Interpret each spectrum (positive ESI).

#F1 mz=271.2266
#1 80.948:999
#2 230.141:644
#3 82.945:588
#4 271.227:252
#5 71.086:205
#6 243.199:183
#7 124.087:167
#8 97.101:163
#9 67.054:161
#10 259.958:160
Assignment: Low-mass fragments fit 97.101 C7H13+, 71.086 C5H11+, 67.054 C5H7+. RT = 8.8 min

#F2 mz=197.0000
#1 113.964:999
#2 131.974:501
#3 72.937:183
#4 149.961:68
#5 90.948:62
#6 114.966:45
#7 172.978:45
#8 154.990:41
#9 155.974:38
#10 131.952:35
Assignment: Likely inorganic or metal-containing ion. (p = 0.80). RT = 6.4 min

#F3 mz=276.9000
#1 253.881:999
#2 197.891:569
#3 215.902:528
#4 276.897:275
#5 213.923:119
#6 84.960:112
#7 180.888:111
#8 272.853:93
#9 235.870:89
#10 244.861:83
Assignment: Likely inorganic or metal-containing ion. (p = 0.80). RT = 6.5 min

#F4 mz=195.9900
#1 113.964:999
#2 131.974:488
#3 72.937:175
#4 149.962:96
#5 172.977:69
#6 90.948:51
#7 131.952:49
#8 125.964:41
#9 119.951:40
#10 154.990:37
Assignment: Likely inorganic or metal-containing ion. (p = 0.80). RT = 10.4 min

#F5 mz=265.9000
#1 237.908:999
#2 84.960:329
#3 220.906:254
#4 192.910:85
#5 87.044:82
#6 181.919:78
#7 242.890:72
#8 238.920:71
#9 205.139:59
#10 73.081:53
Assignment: Likely inorganic or metal-containing ion. (p = 0.80). RT = 10.6 min

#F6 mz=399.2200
#1 73.029:999 "C3H5O2+"
#2 89.060:817 "C4H9O2+"
#3 133.086:594 "C6H13O3+"
#4 129.054:264 "C6H9O3+"
#5 248.900:252
#6 71.086:143 "C5H11+"
#7 232.927:103
#8 136.990:88
#9 266.910:87
#10 111.044:87 "C6H7O2+"
Assignment: C17H35O10+; most likely C17H34O10 as [M+H]+. No structure assigned. (p = 0.89). RT = 10.5 min.
Ranked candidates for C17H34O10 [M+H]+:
O=COCCOCCOCCOCCOCCOCCOCCOCCO (in silico) (0.17)
O=C(O)CCOCCOCCOCCOCCOCCOCCOCCO (0.15)
not listed (0.68)

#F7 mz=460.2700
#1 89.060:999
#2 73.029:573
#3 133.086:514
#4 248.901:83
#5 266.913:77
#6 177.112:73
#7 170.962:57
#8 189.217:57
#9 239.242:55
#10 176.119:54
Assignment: Low-mass fragments fit 133.086 C6H13O3+, 89.060 C4H9O2+, 73.029 C3H5O2+. Commonly read as 133.086 (polyethylene glycol unit), 89.060 (polyethylene glycol unit), though other structures fit. Ranked ion formulas (unconfirmed): C26H38NO6+ (score 0.19, explains 63%). RT = 10.6 min

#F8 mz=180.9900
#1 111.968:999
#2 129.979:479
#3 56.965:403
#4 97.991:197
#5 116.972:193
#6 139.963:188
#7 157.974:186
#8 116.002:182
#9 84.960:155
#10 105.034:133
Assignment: Likely inorganic or metal-containing ion. (p = 0.80). RT = 7.3 min

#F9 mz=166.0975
#1 124.087:999 "C6H10N3+"
#2 166.098:375 "C8H12N3O+ precursor"
#3 84.960:246
#4 148.087:105 "C8H10N3+"
#5 125.071:95 "C6H9N2O+"
#6 125.082:92
#7 83.060:67 "C4H7N2+"
#8 102.970:64
#9 107.060:49 "C6H7N2+"
#10 142.967:47
Assignment: C8H12N3O+; most likely C8H11N3O as [M+H]+. No structure assigned. (p = 0.87). RT = 9.1 min.
Ranked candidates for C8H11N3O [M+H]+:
N-(2,4-diaminophenyl)acetamide, CC(=O)Nc1ccc(N)cc1N (0.08)
CC(=O)Nc1cnc(C)nc1C (in silico) (0.05)
N-(2,5-dimethylpyrimidin-4-yl)acetamide, CC(=O)Nc1nc(C)ncc1C (in silico) (0.03)
not listed (0.84)

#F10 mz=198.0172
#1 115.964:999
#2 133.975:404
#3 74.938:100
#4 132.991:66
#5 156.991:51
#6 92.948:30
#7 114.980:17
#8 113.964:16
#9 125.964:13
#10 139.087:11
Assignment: Likely inorganic or metal-containing ion. (p = 0.80). RT = 9.9 min

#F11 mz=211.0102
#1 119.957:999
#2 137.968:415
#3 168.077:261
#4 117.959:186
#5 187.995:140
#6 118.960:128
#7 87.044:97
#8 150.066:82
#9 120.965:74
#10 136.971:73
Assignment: No annotation. RT = 6.0 min

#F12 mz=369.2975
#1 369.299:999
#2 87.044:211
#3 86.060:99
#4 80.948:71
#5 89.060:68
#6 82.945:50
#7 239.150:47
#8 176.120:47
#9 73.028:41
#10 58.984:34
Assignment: Composition C20H42NaO4+; not identified further. This ion alone may not settle the call. RT = 9.5 min

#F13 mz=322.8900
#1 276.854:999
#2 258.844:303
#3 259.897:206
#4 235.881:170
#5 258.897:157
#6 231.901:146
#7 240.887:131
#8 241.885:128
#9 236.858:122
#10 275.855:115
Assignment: Likely inorganic or metal-containing ion. (p = 0.80). RT = 10.0 min

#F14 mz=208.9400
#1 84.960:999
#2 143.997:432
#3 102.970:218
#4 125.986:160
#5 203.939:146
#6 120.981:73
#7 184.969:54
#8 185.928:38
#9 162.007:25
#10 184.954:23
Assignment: Likely inorganic or metal-containing ion. (p = 0.80). RT = 10.8 min

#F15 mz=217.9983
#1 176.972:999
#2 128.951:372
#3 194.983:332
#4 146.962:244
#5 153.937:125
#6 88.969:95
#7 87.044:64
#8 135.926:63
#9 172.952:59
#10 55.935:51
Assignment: Likely inorganic or metal-containing ion. (p = 0.80). RT = 10.5 min

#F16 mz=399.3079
#1 399.310:999 "C21H44NaO5+ precursor"
#2 73.029:473 "C3H5O2+"
#3 89.060:357
#4 133.086:168
#5 57.070:151 "C4H9+"
#6 184.889:120
#7 199.073:117
#8 80.948:112
#9 101.060:105 "C5H9O2+"
#10 129.055:63 "C6H9O3+"
Assignment: C21H44NaO5+; most likely C21H44O5 as [M+Na]+. No structure assigned. Likely class: Organooxygen compounds. This ion alone may not settle the call. (p = 0.80). RT = 9.3 min

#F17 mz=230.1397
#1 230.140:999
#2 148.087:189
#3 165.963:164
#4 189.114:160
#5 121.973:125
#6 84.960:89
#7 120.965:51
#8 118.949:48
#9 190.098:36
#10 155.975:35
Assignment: Tentative composition C12H16N5+. RT = 6.1 min

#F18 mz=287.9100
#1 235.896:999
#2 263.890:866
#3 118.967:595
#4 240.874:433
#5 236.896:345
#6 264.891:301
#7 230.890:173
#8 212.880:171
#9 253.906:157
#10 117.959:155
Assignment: Likely inorganic or metal-containing ion. (p = 0.80). RT = 10.0 min

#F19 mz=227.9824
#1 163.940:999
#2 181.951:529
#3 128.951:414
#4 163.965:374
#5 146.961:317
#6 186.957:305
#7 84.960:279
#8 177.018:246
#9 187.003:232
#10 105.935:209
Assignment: Likely inorganic or metal-containing ion. (p = 0.80). RT = 6.3 min

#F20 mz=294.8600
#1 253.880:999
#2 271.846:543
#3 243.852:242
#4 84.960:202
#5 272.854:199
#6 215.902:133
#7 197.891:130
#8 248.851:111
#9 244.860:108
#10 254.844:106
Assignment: Likely inorganic or metal-containing ion. (p = 0.80). RT = 10.4 min

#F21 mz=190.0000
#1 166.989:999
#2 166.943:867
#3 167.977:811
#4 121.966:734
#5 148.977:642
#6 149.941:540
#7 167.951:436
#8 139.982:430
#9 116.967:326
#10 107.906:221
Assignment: Likely inorganic or metal-containing ion. (p = 0.80). RT = 6.7 min

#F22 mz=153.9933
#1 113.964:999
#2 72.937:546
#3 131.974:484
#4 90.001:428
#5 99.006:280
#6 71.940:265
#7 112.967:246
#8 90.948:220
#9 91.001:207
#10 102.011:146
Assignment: Likely inorganic or metal-containing ion. (p = 0.80). RT = 10.0 min

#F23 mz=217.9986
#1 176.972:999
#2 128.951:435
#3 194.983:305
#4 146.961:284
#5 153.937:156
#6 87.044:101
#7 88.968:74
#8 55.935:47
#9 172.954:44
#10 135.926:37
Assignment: Likely inorganic or metal-containing ion. (p = 0.80). RT = 6.5 min

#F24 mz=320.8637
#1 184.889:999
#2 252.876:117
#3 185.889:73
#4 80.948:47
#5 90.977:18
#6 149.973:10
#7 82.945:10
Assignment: Likely inorganic or metal-containing ion. (p = 0.80). RT = 9.8 min

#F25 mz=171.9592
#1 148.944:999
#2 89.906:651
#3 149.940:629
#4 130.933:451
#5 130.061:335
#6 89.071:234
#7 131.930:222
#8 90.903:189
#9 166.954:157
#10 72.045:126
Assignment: Likely inorganic or metal-containing ion. (p = 0.80). RT = 10.0 min

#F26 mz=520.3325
#1 89.060:999 "C4H9O2+"
#2 133.086:670 "C6H13O3+"
#3 80.948:200
#4 87.044:83 "C4H7O2+"
#5 59.050:64 "C3H7O+"
#6 177.111:56 "C8H17O4+"
#7 420.886:48
#8 276.030:48
#9 179.119:48
#10 327.231:45
Assignment: [M+NH4]+ of C22H46O12; probably undecaethylene glycol, OCCOCCOCCOCCOCCOCCOCCOCCOCCOCCOCCO or a near isomer. Likely class: Organooxygen compounds. (p = 0.87). RT = 9.4 min.
Ranked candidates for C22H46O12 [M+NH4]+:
undecaethylene glycol, OCCOCCOCCOCCOCCOCCOCCOCCOCCOCCOCCO (0.39)
not listed (0.61)

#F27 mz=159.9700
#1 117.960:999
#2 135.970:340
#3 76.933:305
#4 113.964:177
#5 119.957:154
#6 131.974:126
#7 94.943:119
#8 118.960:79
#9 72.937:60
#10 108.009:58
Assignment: Likely inorganic or metal-containing ion. (p = 0.80). RT = 6.0 min

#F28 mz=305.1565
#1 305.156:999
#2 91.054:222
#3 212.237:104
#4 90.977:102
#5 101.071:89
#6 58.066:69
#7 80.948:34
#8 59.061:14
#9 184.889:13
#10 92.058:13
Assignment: Composition C12H26NaO7+; not identified further. This ion alone may not settle the call. RT = 9.8 min

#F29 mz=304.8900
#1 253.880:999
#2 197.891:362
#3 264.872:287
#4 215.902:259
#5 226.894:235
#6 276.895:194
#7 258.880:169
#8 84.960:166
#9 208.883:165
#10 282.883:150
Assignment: Likely inorganic or metal-containing ion. (p = 0.80). RT = 10.4 min

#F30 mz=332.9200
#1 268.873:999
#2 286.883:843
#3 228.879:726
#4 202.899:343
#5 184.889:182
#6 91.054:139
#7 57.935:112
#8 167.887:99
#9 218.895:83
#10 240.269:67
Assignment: Likely inorganic or metal-containing ion. (p = 0.80). RT = 5.9 min

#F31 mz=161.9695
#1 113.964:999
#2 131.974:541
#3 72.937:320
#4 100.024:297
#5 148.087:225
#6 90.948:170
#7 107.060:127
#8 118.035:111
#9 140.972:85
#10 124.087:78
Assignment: Not annotated. RT = 6.0 min

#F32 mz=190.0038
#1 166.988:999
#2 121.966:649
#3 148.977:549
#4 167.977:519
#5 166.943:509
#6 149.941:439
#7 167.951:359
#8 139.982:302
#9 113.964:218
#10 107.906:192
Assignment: Likely inorganic or metal-containing ion. (p = 0.80). RT = 10.6 min

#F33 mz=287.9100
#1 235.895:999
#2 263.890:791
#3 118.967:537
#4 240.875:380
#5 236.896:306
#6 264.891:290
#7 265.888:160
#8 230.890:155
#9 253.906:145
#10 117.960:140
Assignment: Likely inorganic or metal-containing ion. (p = 0.80). RT = 6.0 min

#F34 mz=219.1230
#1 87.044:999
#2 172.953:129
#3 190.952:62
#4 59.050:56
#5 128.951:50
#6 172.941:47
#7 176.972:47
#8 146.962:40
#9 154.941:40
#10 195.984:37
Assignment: Low-mass fragments fit 87.044 C4H7O2+, 59.050 C3H7O+. Ranked ion formulas (unconfirmed): C10H19O5+ (score 0.17, explains 31%). RT = 10.8 min

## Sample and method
MS platform: Q Exactive
Run type: blank
Method: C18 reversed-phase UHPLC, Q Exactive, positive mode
Study: EMP 500 Metabolomics
